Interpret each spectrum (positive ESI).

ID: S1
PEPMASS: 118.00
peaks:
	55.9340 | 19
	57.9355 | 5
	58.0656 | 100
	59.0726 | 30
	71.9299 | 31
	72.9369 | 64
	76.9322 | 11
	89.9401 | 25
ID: Likely inorganic or metal-containing ion. (p = 0.80). It comes off at 6.3 min.

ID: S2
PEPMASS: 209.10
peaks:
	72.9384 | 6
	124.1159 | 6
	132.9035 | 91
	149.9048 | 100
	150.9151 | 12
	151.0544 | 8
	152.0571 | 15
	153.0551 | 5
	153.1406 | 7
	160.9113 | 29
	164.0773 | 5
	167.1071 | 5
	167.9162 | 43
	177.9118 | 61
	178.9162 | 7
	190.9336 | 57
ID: Likely inorganic or metal-containing ion. (p = 0.80). It comes off at 6.3 min.

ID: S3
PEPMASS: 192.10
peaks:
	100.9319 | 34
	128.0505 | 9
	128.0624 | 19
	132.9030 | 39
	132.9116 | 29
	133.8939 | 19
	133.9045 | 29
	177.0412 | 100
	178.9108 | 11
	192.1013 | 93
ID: Likely inorganic or metal-containing ion. A better scan would help confirm this. (p = 0.78). It comes off at 6.3 min.

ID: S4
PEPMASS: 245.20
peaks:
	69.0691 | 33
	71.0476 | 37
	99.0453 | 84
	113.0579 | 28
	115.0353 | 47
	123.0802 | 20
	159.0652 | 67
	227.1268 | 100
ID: Likely inorganic or metal-containing ion. A better scan would help confirm this. (p = 0.78). It comes off at 6.3 min.

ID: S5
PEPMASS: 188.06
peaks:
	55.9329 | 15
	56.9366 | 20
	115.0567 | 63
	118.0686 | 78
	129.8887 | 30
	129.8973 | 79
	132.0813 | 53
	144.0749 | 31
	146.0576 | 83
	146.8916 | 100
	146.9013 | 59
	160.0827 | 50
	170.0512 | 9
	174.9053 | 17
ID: Likely inorganic or metal-containing ion. A better scan would help confirm this. (p = 0.78). It comes off at 6.3 min.

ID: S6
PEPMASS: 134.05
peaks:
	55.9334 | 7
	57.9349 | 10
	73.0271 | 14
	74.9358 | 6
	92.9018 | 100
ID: Likely inorganic or metal-containing ion. A better scan would help confirm this. (p = 0.78). It comes off at 6.3 min.

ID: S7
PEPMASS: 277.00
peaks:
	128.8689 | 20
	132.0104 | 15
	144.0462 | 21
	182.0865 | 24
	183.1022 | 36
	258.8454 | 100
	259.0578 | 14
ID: Likely inorganic or metal-containing ion. A better scan would help confirm this. (p = 0.78). It comes off at 6.3 min.

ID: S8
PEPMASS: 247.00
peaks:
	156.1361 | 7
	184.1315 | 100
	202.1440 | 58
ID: Likely inorganic or metal-containing ion. A better scan would help confirm this. (p = 0.78). It comes off at 6.3 min.

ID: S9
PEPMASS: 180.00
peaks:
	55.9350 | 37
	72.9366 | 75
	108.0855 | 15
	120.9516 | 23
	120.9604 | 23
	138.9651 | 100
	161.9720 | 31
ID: Likely inorganic or metal-containing ion. (p = 0.80). It comes off at 6.3 min.

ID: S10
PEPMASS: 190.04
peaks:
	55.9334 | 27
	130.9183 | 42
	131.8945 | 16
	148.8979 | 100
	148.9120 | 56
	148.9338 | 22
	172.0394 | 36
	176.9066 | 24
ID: Likely inorganic or metal-containing ion. A better scan would help confirm this. (p = 0.78). It comes off at 6.3 min.

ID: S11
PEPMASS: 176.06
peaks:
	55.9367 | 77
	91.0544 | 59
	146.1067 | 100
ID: Likely inorganic or metal-containing ion. A better scan would help confirm this. (p = 0.78). It comes off at 6.3 min.

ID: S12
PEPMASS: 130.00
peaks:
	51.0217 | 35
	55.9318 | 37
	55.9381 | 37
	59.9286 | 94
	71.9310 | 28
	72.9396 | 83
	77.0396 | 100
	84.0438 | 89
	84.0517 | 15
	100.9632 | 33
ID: Likely inorganic or metal-containing ion. A better scan would help confirm this. (p = 0.78). It comes off at 6.3 min.

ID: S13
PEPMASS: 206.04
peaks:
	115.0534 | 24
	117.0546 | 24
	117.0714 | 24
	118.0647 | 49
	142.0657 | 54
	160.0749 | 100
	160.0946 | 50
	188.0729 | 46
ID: No confident match or formula. It comes off at 6.3 min.

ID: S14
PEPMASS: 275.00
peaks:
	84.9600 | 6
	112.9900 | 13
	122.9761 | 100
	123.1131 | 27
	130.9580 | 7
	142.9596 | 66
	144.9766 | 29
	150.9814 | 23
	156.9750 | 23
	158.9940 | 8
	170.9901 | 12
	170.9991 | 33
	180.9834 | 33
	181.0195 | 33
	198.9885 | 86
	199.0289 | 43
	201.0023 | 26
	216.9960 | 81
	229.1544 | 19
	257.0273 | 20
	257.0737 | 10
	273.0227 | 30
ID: Likely inorganic or metal-containing ion. A better scan would help confirm this. (p = 0.78). It comes off at 6.3 min.

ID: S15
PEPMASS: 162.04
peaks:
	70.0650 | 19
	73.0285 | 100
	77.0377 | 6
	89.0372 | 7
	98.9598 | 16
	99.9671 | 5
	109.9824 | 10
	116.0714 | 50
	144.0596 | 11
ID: Small ions: 73.0285 C3H5O2+. It comes off at 6.3 min.

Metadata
Organism or sample type: Mus musculus
Instrument: ABI Sciex 5600 TripleTOF
This injection: treatment: none (chow diet); material: serum; genotype: Ahr knockout (Ahr-/-); chromatography: Reversed phase; ACQUITY UPLC BEH C18 (100 x 2.1mm,1.7um)
Dataset: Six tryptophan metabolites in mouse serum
